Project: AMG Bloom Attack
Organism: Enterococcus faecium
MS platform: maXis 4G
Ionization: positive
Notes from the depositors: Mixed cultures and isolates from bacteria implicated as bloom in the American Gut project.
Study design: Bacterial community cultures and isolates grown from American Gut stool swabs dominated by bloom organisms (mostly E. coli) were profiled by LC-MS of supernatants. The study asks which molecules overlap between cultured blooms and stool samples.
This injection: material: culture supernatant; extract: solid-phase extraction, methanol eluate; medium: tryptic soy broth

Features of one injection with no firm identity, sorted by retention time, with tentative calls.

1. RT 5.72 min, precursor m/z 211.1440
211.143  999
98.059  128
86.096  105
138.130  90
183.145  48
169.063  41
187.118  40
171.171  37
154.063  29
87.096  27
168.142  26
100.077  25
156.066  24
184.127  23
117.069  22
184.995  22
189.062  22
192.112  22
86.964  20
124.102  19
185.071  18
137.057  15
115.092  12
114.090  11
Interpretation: Likely formula C11H18N2O2 ([M+H]+, ion C11H19N2O2+).

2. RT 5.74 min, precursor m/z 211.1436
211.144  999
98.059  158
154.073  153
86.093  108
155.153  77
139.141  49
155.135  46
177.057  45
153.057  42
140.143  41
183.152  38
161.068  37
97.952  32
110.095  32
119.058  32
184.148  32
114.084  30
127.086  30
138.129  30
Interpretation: Likely formula C11H18N2O2 ([M+H]+, ion C11H19N2O2+).

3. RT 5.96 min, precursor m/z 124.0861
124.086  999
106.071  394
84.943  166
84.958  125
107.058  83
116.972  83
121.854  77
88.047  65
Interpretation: Composition C6H10N3+; not identified further. A better scan would help confirm this.

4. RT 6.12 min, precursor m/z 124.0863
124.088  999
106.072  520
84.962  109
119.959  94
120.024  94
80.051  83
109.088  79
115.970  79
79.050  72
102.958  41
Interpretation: Composition C6H10N3+; not identified further. A better scan would help confirm this.

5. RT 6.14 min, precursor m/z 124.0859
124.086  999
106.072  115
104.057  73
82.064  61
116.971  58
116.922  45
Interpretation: Composition C6H10N3+; not identified further. A better scan would help confirm this.

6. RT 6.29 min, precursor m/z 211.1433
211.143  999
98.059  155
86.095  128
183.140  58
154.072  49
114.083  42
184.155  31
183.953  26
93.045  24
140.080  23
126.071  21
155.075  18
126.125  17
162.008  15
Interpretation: Composition C11H19N2O2+; not identified further. A better scan would help confirm this. Estimated probability 0.96.
Structure candidates for C11H18N2O2 [M+H]+, most likely first: Cyclo(proline-leucine), CC(C)CC1NC(=O)C2CCCN2C1=O (0.09) | CCCCC1NC(=O)C2CCCN2C1=O (0.09) | not listed (0.82)
Annotated peaks: 86.095 C5H12N+ (C6H7NO2 lost) | 93.045 C5H5N2+ (C6H14O2 lost) | 98.059 C5H8NO+ (C6H11NO lost) | 211.143 precursor

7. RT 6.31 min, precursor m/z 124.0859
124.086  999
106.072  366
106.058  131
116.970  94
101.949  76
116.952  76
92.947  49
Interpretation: Composition C6H10N3+; not identified further. A better scan would help confirm this.

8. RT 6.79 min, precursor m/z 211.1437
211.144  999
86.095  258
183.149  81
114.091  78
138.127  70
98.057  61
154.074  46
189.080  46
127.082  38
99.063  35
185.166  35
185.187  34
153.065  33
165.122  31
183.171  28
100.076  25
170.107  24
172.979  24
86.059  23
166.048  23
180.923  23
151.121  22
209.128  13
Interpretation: Tentatively Cyclo(proline-leucine), CC(C)CC1NC(=O)C2CCCN2C1=O or a related isomer (C11H18N2O2, [M+H]+). Likely class: Carboxylic acids and derivatives. Estimated probability 0.63.
Structure candidates for C11H18N2O2 [M+H]+, most likely first: Cyclo(proline-leucine), CC(C)CC1NC(=O)C2CCCN2C1=O (0.43) | CCCCC1NC(=O)C2CCCN2C1=O (0.06) | not listed (0.51)
Annotated peaks: 86.059 C4H8NO+ (C7H11NO lost) | 86.095 C5H12N+ (C6H7NO2 lost) | 100.076 C5H10NO+ (C6H9NO lost) | 114.091 C6H12NO+ (C5H7NO lost) | 138.127 C9H16N+ (C2H3NO2 lost) | 151.121 C9H15N2+ (C2H4O2 lost) | 153.065 C7H9N2O2+ (C4H10 lost) | 183.149 C10H19N2O+ (CO lost) | 211.144 precursor

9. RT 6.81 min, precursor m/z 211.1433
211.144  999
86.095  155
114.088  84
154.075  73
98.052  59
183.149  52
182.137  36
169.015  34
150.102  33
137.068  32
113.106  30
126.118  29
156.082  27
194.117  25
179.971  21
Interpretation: Tentatively Cyclo(proline-leucine), CC(C)CC1NC(=O)C2CCCN2C1=O or a related isomer (C11H18N2O2, [M+H]+).

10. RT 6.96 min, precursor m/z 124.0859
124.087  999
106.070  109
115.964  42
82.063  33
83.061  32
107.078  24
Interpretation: Composition C6H10N3+; not identified further. A better scan would help confirm this.

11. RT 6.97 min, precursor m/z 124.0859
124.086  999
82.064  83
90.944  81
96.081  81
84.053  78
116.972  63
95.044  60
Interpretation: Composition C6H10N3+; not identified further. A better scan would help confirm this.

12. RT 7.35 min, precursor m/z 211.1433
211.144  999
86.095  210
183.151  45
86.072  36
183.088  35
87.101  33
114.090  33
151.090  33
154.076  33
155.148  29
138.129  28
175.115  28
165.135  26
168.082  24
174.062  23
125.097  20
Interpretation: Composition C11H19N2O2+; not identified further.

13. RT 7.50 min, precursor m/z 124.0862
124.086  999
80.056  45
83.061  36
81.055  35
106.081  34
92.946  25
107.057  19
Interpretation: Composition C6H10N3+; not identified further. A better scan would help confirm this.

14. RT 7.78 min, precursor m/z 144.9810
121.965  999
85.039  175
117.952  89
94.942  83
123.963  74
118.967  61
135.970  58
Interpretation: Tentative composition C2H7ClO3P+. A better scan would help confirm this. Much of the strong signal is not assigned to this ion.

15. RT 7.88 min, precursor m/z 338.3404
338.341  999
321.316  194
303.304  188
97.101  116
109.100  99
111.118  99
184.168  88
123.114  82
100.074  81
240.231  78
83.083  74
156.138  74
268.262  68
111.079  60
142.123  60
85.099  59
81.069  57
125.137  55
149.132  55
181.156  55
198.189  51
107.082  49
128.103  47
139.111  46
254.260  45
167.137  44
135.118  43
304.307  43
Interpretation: Probably FA 22:1 amide, C22H43NO, as [M+H]+. Estimated probability 0.75.
Annotated peaks: 81.069 C6H9+ | 85.099 C6H13+ | 97.101 C7H13+ | 109.100 C8H13+ | 111.079 C7H11O+ | 111.118 C8H15+ | 135.118 C10H15+ | 139.111 C9H15O+ (C13H29N lost) | 142.123 C8H16NO+ (C14H28 lost) | 149.132 C11H17+ (C11H27NO lost) | 156.138 C9H18NO+ (C13H26 lost) | 184.168 C11H22NO+ (C11H22 lost) | 240.231 C15H30NO+ (C7H14 lost) | 268.262 C17H34NO+ (C5H10 lost) | 303.304 C22H39+ (H2O + NH3 lost) | 321.316 C22H41O+ (NH3 lost) | 338.341 precursor
